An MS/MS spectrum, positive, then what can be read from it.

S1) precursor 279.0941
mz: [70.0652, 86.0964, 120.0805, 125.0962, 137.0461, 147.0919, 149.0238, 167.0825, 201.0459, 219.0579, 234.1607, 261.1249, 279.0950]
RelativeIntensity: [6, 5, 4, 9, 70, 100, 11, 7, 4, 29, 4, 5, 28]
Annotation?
Tentative composition C18H16OP+. tR 3.1 min.

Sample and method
Organism or sample type: Burkholderia
Instrument: Orbitrap ID-X
Study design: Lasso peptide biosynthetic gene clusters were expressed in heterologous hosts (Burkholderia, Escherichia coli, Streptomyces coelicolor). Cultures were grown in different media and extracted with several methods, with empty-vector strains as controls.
Extract: butanol
Method: Orbitrap ID-X LC-MS/MS
Medium: M20
Data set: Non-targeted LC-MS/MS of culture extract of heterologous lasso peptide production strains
